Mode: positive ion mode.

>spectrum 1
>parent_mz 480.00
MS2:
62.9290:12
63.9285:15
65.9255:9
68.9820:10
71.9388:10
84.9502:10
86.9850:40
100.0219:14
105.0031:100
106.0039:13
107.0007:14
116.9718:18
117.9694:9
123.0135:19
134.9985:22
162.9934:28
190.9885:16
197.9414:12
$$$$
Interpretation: Reads as inorganic or metal-containing ion. This scan alone may not settle the call. RT = 42 s

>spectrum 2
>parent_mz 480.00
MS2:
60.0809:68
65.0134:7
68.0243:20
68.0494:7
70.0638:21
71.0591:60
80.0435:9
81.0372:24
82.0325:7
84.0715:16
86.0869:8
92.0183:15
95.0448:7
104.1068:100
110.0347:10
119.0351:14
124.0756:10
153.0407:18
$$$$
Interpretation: Reads as inorganic or metal-containing ion. This scan alone may not settle the call. RT = 49 s

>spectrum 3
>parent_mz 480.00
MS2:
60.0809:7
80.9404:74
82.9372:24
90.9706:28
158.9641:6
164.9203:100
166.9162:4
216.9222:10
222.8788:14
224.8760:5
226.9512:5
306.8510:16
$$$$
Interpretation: Reads as inorganic or metal-containing ion. RT = 47 s

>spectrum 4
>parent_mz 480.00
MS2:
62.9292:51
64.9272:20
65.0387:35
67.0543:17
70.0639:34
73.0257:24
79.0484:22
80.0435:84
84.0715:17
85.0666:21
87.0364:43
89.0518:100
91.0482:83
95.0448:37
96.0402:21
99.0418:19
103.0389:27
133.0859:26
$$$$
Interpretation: Reads as inorganic or metal-containing ion. This scan alone may not settle the call. RT = 52 s

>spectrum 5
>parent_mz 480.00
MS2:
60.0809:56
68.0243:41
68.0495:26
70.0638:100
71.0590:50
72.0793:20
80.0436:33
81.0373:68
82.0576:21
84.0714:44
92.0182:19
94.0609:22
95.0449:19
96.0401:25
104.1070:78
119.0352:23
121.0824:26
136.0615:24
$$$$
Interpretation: Reads as inorganic or metal-containing ion. This scan alone may not settle the call. RT = 50 s

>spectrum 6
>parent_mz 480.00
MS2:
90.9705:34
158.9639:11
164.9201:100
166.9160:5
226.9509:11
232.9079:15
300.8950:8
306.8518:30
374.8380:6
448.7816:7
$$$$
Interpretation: Reads as inorganic or metal-containing ion. RT = 45 s

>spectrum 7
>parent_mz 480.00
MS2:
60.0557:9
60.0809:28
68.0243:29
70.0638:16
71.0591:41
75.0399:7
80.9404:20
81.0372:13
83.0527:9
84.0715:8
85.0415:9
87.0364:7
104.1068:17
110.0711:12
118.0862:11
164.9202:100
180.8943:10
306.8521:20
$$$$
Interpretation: Reads as inorganic or metal-containing ion. This scan alone may not settle the call. RT = 48 s

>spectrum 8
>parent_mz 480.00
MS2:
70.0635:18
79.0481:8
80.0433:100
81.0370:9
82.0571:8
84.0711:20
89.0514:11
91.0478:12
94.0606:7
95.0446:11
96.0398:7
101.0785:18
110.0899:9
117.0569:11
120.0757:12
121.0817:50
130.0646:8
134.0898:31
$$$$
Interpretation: Reads as inorganic or metal-containing ion. This scan alone may not settle the call. RT = 50 s

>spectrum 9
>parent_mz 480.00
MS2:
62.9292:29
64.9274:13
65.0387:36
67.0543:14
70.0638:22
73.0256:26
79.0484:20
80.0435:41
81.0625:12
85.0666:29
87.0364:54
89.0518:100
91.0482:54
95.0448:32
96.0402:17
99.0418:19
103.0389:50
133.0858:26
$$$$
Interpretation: Reads as inorganic or metal-containing ion. This scan alone may not settle the call. RT = 52 s

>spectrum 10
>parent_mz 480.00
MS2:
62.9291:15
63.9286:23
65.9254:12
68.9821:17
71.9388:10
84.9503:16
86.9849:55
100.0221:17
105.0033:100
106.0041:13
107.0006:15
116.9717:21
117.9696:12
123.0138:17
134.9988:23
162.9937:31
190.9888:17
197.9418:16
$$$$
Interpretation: Reads as inorganic or metal-containing ion. This scan alone may not settle the call. RT = 42 s

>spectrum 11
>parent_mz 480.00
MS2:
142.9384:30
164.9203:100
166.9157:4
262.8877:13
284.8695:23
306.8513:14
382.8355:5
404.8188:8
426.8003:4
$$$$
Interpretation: Reads as inorganic or metal-containing ion. RT = 44 s

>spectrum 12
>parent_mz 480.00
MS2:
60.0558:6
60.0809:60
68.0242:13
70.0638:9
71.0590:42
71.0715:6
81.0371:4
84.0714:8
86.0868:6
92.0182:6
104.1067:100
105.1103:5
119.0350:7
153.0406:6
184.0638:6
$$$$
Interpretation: Reads as inorganic or metal-containing ion. This scan alone may not settle the call. RT = 49 s

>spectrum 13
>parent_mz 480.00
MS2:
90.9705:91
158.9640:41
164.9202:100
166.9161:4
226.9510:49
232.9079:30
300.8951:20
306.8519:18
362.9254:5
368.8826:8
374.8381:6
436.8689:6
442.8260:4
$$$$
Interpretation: Reads as inorganic or metal-containing ion. RT = 45 s

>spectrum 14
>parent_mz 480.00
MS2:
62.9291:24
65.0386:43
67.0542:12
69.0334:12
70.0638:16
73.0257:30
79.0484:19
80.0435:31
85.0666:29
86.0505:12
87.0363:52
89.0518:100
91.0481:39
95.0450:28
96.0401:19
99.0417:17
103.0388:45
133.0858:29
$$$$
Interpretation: Reads as inorganic or metal-containing ion. This scan alone may not settle the call. RT = 53 s

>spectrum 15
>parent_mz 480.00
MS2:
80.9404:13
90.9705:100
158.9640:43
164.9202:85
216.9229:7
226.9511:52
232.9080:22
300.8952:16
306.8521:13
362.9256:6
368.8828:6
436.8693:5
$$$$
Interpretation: Reads as inorganic or metal-containing ion. RT = 46 s

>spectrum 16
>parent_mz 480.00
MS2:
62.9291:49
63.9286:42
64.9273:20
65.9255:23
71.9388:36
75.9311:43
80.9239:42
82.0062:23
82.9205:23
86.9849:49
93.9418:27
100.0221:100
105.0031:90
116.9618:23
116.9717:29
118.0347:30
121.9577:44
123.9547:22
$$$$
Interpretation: Reads as inorganic or metal-containing ion. RT = 43 s

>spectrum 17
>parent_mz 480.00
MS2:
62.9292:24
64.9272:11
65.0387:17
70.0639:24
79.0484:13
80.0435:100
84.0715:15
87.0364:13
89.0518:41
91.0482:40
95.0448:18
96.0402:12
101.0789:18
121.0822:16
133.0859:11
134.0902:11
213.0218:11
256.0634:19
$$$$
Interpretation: Reads as inorganic or metal-containing ion. This scan alone may not settle the call. RT = 51 s

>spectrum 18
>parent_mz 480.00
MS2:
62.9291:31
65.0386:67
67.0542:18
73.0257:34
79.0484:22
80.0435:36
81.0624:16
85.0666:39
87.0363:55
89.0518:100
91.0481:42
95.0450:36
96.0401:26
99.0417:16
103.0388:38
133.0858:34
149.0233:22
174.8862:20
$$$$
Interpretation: Reads as inorganic or metal-containing ion. This scan alone may not settle the call. RT = 54 s

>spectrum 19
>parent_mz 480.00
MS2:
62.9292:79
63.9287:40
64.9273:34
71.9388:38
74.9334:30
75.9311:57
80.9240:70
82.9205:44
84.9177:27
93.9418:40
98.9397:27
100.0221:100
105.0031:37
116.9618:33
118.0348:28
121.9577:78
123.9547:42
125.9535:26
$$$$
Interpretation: Reads as inorganic or metal-containing ion. RT = 43 s

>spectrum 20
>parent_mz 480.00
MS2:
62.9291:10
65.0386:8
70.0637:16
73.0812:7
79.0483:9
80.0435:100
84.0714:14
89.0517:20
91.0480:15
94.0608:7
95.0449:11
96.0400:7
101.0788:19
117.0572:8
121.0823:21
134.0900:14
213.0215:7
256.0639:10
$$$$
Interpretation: Reads as inorganic or metal-containing ion. This scan alone may not settle the call. RT = 51 s

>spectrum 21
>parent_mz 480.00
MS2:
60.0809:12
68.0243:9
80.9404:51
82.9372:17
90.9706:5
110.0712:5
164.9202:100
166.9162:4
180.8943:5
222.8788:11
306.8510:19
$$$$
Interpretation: Reads as inorganic or metal-containing ion. RT = 47 s

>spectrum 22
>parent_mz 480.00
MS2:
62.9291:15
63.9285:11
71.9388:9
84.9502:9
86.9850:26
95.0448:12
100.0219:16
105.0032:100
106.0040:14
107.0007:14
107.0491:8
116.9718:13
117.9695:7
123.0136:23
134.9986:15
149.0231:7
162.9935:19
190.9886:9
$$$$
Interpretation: Reads as inorganic or metal-containing ion. This scan alone may not settle the call. RT = 41 s

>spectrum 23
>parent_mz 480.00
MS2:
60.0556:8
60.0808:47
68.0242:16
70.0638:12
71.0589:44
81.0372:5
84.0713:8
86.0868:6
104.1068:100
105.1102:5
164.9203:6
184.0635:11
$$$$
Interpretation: Reads as inorganic or metal-containing ion. This scan alone may not settle the call. RT = 48 s

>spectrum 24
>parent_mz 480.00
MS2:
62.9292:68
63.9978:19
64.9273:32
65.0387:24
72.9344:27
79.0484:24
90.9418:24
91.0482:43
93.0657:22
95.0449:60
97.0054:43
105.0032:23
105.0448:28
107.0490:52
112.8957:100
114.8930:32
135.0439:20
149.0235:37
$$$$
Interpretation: Reads as inorganic or metal-containing ion. This scan alone may not settle the call. RT = 41 s

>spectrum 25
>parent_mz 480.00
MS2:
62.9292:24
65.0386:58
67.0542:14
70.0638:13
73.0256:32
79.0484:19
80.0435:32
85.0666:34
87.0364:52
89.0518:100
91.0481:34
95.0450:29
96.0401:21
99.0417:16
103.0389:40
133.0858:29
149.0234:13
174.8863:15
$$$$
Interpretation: Reads as inorganic or metal-containing ion. This scan alone may not settle the call. RT = 53 s

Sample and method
Organism listed for the study: Water
Run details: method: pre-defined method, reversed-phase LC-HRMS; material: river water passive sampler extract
